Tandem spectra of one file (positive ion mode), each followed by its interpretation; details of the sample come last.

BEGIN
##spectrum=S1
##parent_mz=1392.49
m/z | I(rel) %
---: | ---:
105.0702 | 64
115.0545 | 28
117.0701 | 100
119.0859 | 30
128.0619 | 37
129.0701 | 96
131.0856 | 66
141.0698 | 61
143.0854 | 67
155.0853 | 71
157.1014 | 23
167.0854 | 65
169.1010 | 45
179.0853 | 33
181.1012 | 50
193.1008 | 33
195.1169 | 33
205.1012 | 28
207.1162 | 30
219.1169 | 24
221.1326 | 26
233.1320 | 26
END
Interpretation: Low-mass fragments fit 169.1010 C13H13+, 157.1014 C12H13+, 155.0853 C12H11+, 143.0854 C11H11+, 141.0698 C11H9+, 131.0856 C10H11+, 129.0701 C10H9+, 119.0859 C9H11+, 117.0701 C9H9+, 115.0545 C9H7+, 105.0702 C8H9+. No confident formula. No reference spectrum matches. Observed at 7.7 min.

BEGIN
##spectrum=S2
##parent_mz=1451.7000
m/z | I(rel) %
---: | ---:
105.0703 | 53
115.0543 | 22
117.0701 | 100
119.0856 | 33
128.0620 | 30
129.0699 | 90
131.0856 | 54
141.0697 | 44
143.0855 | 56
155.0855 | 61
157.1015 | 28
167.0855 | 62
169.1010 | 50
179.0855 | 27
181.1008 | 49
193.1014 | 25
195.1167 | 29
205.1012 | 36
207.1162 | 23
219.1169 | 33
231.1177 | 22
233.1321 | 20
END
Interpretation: Low-mass fragments fit 169.1010 C13H13+, 157.1015 C12H13+, 155.0855 C12H11+, 143.0855 C11H11+, 141.0697 C11H9+, 131.0856 C10H11+, 129.0699 C10H9+, 119.0856 C9H11+, 117.0701 C9H9+, 115.0543 C9H7+, 105.0703 C8H9+. No confident formula. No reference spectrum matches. Observed at 7.8 min.

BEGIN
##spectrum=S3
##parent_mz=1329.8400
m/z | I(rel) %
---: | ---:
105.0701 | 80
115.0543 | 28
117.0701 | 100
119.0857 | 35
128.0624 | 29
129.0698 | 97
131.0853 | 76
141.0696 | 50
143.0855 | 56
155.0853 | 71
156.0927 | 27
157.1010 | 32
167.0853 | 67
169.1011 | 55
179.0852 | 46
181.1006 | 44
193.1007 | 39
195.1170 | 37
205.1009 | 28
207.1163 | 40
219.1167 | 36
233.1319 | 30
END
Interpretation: Low-mass fragments fit 169.1011 C13H13+, 157.1010 C12H13+, 155.0853 C12H11+, 143.0855 C11H11+, 141.0696 C11H9+, 131.0853 C10H11+, 129.0698 C10H9+, 119.0857 C9H11+, 117.0701 C9H9+, 115.0543 C9H7+, 105.0701 C8H9+. No confident formula. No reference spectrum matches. Observed at 7.7 min.

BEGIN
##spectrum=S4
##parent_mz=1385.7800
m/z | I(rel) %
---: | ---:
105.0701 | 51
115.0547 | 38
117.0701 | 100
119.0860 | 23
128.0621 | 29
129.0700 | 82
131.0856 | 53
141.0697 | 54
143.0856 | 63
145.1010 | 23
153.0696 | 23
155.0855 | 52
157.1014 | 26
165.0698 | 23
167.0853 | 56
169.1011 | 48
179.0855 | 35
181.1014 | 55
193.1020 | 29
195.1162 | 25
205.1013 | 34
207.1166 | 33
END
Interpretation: Low-mass fragments fit 169.1011 C13H13+, 157.1014 C12H13+, 155.0855 C12H11+, 145.1010 C11H13+, 143.0856 C11H11+, 141.0697 C11H9+, 131.0856 C10H11+, 129.0700 C10H9+, 119.0860 C9H11+, 117.0701 C9H9+, 115.0547 C9H7+, 105.0701 C8H9+. No confident formula. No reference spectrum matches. Observed at 7.8 min.

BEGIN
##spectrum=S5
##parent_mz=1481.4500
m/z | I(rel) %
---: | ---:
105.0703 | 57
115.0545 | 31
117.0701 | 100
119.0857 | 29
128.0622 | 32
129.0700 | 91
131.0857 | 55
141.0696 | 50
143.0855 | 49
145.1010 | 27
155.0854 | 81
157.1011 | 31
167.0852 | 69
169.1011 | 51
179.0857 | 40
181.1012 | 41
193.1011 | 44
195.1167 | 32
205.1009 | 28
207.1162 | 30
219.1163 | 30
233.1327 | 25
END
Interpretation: Low-mass fragments fit 169.1011 C13H13+, 157.1011 C12H13+, 155.0854 C12H11+, 145.1010 C11H13+, 143.0855 C11H11+, 141.0696 C11H9+, 131.0857 C10H11+, 129.0700 C10H9+, 119.0857 C9H11+, 117.0701 C9H9+, 115.0545 C9H7+, 105.0703 C8H9+. No confident formula. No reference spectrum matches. Observed at 7.7 min.

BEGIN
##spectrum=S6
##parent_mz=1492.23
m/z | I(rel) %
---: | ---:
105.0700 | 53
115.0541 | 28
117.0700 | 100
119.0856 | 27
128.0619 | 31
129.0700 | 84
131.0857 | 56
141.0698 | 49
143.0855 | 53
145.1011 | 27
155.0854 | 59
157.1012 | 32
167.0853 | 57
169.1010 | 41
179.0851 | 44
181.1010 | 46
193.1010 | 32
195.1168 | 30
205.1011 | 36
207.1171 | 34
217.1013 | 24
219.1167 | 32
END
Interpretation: Low-mass fragments fit 169.1010 C13H13+, 157.1012 C12H13+, 155.0854 C12H11+, 145.1011 C11H13+, 143.0855 C11H11+, 141.0698 C11H9+, 131.0857 C10H11+, 129.0700 C10H9+, 119.0856 C9H11+, 117.0700 C9H9+, 115.0541 C9H7+, 105.0700 C8H9+. No confident formula. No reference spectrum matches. Observed at 7.8 min.

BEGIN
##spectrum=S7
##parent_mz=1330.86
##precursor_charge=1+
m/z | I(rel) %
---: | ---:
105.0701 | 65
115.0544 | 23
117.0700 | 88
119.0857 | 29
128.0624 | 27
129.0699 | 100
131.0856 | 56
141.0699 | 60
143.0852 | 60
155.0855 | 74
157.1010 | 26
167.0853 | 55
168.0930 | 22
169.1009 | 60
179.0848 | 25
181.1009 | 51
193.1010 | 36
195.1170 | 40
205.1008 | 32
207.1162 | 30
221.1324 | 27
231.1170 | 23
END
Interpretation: Low-mass fragments fit 169.1009 C13H13+, 157.1010 C12H13+, 155.0855 C12H11+, 143.0852 C11H11+, 141.0699 C11H9+, 131.0856 C10H11+, 129.0699 C10H9+, 119.0857 C9H11+, 117.0700 C9H9+, 115.0544 C9H7+, 105.0701 C8H9+. No confident formula. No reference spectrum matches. Observed at 7.8 min.

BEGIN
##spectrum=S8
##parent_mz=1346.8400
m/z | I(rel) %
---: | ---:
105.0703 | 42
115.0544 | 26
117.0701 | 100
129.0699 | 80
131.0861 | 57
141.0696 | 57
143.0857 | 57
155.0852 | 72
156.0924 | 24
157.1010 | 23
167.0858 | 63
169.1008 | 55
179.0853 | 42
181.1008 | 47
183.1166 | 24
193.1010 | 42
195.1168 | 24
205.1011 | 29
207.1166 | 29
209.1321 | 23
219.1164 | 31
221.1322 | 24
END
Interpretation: Low-mass fragments fit 169.1008 C13H13+, 157.1010 C12H13+, 155.0852 C12H11+, 143.0857 C11H11+, 141.0696 C11H9+, 131.0861 C10H11+, 129.0699 C10H9+, 117.0701 C9H9+, 115.0544 C9H7+, 105.0703 C8H9+. No confident formula. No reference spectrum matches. Observed at 7.8 min.

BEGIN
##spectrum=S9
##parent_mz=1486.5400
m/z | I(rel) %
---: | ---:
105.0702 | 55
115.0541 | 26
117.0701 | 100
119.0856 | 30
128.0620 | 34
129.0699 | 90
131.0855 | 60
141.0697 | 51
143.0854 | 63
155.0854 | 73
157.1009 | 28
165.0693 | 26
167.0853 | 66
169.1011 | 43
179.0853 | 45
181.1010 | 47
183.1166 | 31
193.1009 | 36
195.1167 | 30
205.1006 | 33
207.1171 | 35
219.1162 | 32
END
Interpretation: Low-mass fragments fit 169.1011 C13H13+, 157.1009 C12H13+, 155.0854 C12H11+, 143.0854 C11H11+, 141.0697 C11H9+, 131.0855 C10H11+, 129.0699 C10H9+, 119.0856 C9H11+, 117.0701 C9H9+, 115.0541 C9H7+, 105.0702 C8H9+. No confident formula. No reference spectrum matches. Observed at 7.7 min.

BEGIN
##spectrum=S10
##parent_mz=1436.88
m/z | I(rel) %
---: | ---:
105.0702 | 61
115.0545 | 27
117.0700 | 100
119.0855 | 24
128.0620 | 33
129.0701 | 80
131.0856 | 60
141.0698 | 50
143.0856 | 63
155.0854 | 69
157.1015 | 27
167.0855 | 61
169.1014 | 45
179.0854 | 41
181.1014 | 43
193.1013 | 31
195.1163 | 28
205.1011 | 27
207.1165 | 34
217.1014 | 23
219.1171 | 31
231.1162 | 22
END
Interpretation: Low-mass fragments fit 169.1014 C13H13+, 157.1015 C12H13+, 155.0854 C12H11+, 143.0856 C11H11+, 141.0698 C11H9+, 131.0856 C10H11+, 129.0701 C10H9+, 119.0855 C9H11+, 117.0700 C9H9+, 115.0545 C9H7+, 105.0702 C8H9+. No confident formula. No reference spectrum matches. Observed at 7.8 min.

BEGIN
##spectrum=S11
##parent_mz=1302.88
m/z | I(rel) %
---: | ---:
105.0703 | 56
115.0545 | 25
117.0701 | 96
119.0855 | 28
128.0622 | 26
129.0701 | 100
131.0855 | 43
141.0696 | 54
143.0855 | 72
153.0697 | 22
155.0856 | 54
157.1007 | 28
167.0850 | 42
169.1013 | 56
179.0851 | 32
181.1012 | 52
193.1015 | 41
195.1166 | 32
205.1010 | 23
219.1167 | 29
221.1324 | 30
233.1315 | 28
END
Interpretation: Low-mass fragments fit 169.1013 C13H13+, 157.1007 C12H13+, 155.0856 C12H11+, 143.0855 C11H11+, 141.0696 C11H9+, 131.0855 C10H11+, 129.0701 C10H9+, 119.0855 C9H11+, 117.0701 C9H9+, 115.0545 C9H7+, 105.0703 C8H9+. No confident formula. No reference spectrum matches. Observed at 7.7 min.

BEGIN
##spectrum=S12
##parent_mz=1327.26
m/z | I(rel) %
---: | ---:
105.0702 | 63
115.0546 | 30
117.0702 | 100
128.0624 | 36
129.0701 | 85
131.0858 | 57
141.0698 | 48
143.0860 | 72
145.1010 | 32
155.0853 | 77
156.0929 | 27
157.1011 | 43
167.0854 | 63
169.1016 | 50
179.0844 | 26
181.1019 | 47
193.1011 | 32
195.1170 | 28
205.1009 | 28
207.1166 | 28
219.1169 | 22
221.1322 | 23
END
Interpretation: Low-mass fragments fit 169.1016 C13H13+, 157.1011 C12H13+, 155.0853 C12H11+, 145.1010 C11H13+, 143.0860 C11H11+, 141.0698 C11H9+, 131.0858 C10H11+, 129.0701 C10H9+, 117.0702 C9H9+, 115.0546 C9H7+, 105.0702 C8H9+. No confident formula. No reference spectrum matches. Observed at 7.8 min.

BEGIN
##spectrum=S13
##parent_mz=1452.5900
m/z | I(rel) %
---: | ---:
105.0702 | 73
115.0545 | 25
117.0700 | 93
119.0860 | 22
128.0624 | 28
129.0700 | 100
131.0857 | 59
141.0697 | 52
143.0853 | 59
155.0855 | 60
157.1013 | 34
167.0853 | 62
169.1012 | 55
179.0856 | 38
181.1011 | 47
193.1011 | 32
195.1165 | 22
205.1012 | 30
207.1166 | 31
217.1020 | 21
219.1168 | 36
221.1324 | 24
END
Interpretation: Low-mass fragments fit 169.1012 C13H13+, 157.1013 C12H13+, 155.0855 C12H11+, 143.0853 C11H11+, 141.0697 C11H9+, 131.0857 C10H11+, 129.0700 C10H9+, 119.0860 C9H11+, 117.0700 C9H9+, 115.0545 C9H7+, 105.0702 C8H9+. No confident formula. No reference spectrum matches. Observed at 7.8 min.

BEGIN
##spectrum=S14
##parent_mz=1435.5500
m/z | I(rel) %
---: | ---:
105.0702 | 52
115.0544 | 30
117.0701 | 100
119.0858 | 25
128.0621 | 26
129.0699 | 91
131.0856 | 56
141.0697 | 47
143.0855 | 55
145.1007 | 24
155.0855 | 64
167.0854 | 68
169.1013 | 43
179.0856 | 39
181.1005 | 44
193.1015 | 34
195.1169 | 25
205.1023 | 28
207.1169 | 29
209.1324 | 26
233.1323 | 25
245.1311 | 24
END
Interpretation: Low-mass fragments fit 169.1013 C13H13+, 155.0855 C12H11+, 145.1007 C11H13+, 143.0855 C11H11+, 141.0697 C11H9+, 131.0856 C10H11+, 129.0699 C10H9+, 119.0858 C9H11+, 117.0701 C9H9+, 115.0544 C9H7+, 105.0702 C8H9+. No confident formula. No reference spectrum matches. Observed at 7.8 min.

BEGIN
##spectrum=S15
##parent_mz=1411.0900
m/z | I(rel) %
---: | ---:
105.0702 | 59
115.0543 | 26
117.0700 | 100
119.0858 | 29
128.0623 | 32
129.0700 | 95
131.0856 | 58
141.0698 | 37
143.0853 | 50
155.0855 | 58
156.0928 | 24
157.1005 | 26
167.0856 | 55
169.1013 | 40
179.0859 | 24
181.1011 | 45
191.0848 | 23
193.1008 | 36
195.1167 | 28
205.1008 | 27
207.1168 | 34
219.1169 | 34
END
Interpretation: Low-mass fragments fit 169.1013 C13H13+, 157.1005 C12H13+, 155.0855 C12H11+, 143.0853 C11H11+, 141.0698 C11H9+, 131.0856 C10H11+, 129.0700 C10H9+, 119.0858 C9H11+, 117.0700 C9H9+, 115.0543 C9H7+, 105.0702 C8H9+. No confident formula. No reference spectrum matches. Observed at 7.8 min.

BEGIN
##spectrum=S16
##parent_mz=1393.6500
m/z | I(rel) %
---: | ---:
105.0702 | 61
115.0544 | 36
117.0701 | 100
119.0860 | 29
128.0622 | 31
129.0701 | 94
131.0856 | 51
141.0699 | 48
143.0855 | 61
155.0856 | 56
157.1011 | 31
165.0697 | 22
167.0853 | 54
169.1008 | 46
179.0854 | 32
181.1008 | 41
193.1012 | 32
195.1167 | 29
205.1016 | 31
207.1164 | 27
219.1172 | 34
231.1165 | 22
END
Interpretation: Low-mass fragments fit 169.1008 C13H13+, 157.1011 C12H13+, 155.0856 C12H11+, 143.0855 C11H11+, 141.0699 C11H9+, 131.0856 C10H11+, 129.0701 C10H9+, 119.0860 C9H11+, 117.0701 C9H9+, 115.0544 C9H7+, 105.0702 C8H9+. No confident formula. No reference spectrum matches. Observed at 7.8 min.

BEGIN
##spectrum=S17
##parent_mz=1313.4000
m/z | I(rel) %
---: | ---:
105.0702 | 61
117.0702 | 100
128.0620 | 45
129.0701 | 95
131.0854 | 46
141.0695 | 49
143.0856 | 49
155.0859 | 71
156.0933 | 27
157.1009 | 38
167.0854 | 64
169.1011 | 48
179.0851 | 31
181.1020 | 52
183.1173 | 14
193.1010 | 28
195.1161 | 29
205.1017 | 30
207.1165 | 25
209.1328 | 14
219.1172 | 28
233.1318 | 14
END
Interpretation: Low-mass fragments fit 169.1011 C13H13+, 157.1009 C12H13+, 155.0859 C12H11+, 143.0856 C11H11+, 141.0695 C11H9+, 131.0854 C10H11+, 129.0701 C10H9+, 117.0702 C9H9+, 105.0702 C8H9+. No confident formula. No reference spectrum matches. Observed at 7.8 min.

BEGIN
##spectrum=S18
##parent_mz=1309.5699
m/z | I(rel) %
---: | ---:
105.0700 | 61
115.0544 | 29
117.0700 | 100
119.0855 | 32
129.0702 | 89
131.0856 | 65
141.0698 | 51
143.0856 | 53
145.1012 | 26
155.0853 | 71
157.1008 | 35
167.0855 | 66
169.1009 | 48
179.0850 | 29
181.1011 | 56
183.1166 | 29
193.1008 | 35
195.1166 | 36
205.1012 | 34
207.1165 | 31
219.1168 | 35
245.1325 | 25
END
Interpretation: Low-mass fragments fit 169.1009 C13H13+, 157.1008 C12H13+, 155.0853 C12H11+, 145.1012 C11H13+, 143.0856 C11H11+, 141.0698 C11H9+, 131.0856 C10H11+, 129.0702 C10H9+, 119.0855 C9H11+, 117.0700 C9H9+, 115.0544 C9H7+, 105.0700 C8H9+. No confident formula. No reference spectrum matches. Observed at 7.7 min.

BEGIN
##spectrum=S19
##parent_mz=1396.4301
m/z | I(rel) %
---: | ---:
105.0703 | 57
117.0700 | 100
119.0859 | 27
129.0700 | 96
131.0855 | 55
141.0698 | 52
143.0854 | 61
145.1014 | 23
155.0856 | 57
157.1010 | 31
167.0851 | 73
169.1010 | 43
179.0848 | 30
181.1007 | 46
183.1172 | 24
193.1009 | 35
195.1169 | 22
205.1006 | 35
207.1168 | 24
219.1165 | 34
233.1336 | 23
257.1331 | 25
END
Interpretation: Low-mass fragments fit 169.1010 C13H13+, 157.1010 C12H13+, 155.0856 C12H11+, 145.1014 C11H13+, 143.0854 C11H11+, 141.0698 C11H9+, 131.0855 C10H11+, 129.0700 C10H9+, 119.0859 C9H11+, 117.0700 C9H9+, 105.0703 C8H9+. No confident formula. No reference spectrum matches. Observed at 7.8 min.

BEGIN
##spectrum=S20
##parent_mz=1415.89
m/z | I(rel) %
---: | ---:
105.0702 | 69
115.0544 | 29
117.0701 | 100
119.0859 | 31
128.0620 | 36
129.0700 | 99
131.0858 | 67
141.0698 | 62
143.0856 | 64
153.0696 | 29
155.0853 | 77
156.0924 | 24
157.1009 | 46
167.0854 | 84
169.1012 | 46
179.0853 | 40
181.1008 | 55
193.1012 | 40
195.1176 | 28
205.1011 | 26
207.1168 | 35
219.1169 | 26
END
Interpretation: Low-mass fragments fit 169.1012 C13H13+, 157.1009 C12H13+, 155.0853 C12H11+, 143.0856 C11H11+, 141.0698 C11H9+, 131.0858 C10H11+, 129.0700 C10H9+, 119.0859 C9H11+, 117.0701 C9H9+, 115.0544 C9H7+, 105.0702 C8H9+. No confident formula. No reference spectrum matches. Observed at 7.8 min.

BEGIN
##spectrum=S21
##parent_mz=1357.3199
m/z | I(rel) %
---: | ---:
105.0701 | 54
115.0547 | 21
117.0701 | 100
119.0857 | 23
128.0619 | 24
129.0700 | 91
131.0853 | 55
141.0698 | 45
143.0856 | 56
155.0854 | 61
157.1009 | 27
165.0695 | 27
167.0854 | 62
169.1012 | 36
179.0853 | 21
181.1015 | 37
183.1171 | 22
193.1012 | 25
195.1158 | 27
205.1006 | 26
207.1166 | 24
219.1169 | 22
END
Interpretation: Low-mass fragments fit 169.1012 C13H13+, 157.1009 C12H13+, 155.0854 C12H11+, 143.0856 C11H11+, 141.0698 C11H9+, 131.0853 C10H11+, 129.0700 C10H9+, 119.0857 C9H11+, 117.0701 C9H9+, 115.0547 C9H7+, 105.0701 C8H9+. No confident formula. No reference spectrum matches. Observed at 7.8 min.

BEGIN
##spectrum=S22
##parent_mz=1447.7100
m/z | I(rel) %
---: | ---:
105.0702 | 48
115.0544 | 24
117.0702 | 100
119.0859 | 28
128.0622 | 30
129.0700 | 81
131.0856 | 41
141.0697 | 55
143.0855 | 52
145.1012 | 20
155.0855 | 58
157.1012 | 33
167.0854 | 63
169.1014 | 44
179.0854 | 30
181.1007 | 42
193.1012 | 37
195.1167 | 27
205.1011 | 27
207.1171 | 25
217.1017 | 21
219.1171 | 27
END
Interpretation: Low-mass fragments fit 169.1014 C13H13+, 157.1012 C12H13+, 155.0855 C12H11+, 145.1012 C11H13+, 143.0855 C11H11+, 141.0697 C11H9+, 131.0856 C10H11+, 129.0700 C10H9+, 119.0859 C9H11+, 117.0702 C9H9+, 115.0544 C9H7+, 105.0702 C8H9+. No confident formula. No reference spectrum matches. Observed at 7.8 min.

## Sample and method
The study covers: Homo sapiens, Felis catus
Instrument: qExactive
Method: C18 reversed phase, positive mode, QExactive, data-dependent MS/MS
Extract: 70% methanol swab extract
Data set: Fermentation Festival Samples GNPS
